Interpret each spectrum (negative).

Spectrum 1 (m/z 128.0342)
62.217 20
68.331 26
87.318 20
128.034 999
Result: Ion formula probably C5H6NO3-. This scan alone may not settle the call. Retention time: 158 s. CE 30.

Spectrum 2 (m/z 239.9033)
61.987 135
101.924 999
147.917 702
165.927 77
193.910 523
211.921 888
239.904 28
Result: Likely inorganic or metal-containing ion. (p = 0.80). Retention time: 159 s. CE 30.

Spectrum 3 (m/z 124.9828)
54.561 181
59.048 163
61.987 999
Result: Likely inorganic or metal-containing ion. This scan alone may not settle the call. (p = 0.78). Retention time: 160 s. CE 30.

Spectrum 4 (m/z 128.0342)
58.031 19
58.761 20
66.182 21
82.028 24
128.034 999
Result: Ion formula C5H6NO3-; adduct and structure open. This scan alone may not settle the call. Retention time: 162 s. CE 30.

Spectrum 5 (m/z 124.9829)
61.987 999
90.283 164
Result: Likely inorganic or metal-containing ion. This scan alone may not settle the call. (p = 0.78). Retention time: 164 s. CE 30.

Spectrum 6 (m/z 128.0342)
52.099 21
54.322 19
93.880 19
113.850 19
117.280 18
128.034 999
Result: Ion formula C5H6NO3-; adduct and structure open. This scan alone may not settle the call. Retention time: 165 s. CE 30.

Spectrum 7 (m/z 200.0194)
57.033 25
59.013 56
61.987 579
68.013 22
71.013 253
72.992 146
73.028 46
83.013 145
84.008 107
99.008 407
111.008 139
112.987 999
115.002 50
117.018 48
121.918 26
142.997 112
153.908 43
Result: Tentative formulas, best first: C7H6NO6- 0.85. Under C7H6NO6-: peaks explained: 142.997 C5H3O5-, 117.018 C4H5O4-, 115.002 C4H3O4-, 112.987 C4HO4-, 111.008 C5H3O3-, 99.008 C4H3O3-, 84.008 C3H2NO2-, 83.013 C4H3O2-, 72.992 C2HO3-, 71.013 C3H3O2-, 59.013 C2H3O2-. Retention time: 166 s. CE 30.

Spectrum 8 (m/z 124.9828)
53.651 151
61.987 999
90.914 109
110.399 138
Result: Likely inorganic or metal-containing ion. This scan alone may not settle the call. (p = 0.78). Retention time: 167 s. CE 30.

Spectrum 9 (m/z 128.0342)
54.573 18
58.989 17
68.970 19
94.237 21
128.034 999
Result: Ion formula probably C5H6NO3-. This scan alone may not settle the call. Retention time: 169 s. CE 30.

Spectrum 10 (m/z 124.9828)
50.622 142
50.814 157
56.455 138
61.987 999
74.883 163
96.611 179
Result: Likely inorganic or metal-containing ion. This scan alone may not settle the call. (p = 0.78). Retention time: 171 s. CE 30.

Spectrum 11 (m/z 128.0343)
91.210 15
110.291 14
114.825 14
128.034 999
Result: Ion formula probably C5H6NO3-. This scan alone may not settle the call. Retention time: 172 s. CE 30.

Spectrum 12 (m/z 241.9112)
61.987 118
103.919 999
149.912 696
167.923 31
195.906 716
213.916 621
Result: Likely inorganic or metal-containing ion. (p = 0.80) The spectrum may be mixed. Retention time: 172 s. CE 30.

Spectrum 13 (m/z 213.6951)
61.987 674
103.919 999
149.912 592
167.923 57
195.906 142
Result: Likely inorganic or metal-containing ion. (p = 0.80). Retention time: 174 s. CE 30.

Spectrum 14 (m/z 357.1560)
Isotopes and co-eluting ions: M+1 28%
59.013 532 C2H3O2-
61.987 32
71.013 165 C3H3O2-
99.008 330 C4H3O3-
115.002 153 C4H3O4-
115.075 514 C6H11O2-
133.013 95 C4H5O5-
143.070 999 C7H11O3-
199.133 738 C11H19O3-
241.145 603
Result: Ion formula probably C17H25O8-. (p = 0.53). Retention time: 174 s. CE 30.

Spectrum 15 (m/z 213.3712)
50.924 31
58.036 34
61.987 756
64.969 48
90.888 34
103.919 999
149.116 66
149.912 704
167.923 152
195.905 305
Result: Likely inorganic or metal-containing ion. (p = 0.80). Retention time: 174 s. CE 30.

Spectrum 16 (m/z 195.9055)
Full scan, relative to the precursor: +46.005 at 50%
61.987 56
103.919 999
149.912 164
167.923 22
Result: Likely inorganic or metal-containing ion. (p = 0.80). Retention time: 175 s. CE 30.

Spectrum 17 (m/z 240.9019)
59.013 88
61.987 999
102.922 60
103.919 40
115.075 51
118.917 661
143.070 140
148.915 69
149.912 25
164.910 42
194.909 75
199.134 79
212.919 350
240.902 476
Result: Likely inorganic or metal-containing ion. (p = 0.80). Retention time: 175 s. CE 30.

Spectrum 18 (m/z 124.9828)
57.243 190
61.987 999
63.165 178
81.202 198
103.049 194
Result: Likely inorganic or metal-containing ion. This scan alone may not settle the call. (p = 0.78). Retention time: 176 s. CE 30.

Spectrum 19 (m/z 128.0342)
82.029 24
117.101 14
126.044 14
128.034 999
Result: Ion formula probably C5H6NO3-. This scan alone may not settle the call. Retention time: 179 s. CE 30.

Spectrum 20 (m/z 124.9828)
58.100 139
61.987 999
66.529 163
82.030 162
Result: Likely inorganic or metal-containing ion. This scan alone may not settle the call. (p = 0.77). Retention time: 179 s. CE 30.

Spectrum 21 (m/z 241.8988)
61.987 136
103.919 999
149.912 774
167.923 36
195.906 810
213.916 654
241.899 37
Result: Likely inorganic or metal-containing ion. (p = 0.80). Retention time: 182 s. CE 30.

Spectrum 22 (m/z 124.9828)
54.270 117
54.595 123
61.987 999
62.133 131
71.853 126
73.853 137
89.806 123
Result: Likely inorganic or metal-containing ion. This scan alone may not settle the call. (p = 0.78). Retention time: 182 s. CE 30.

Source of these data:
Species: Arabidopsis thaliana
Acquired on: Thermo Q Exactive HF hybrid Orbitrap
This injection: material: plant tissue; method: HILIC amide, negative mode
Data set: Arabidopsis Nit1 knockout metabolomics
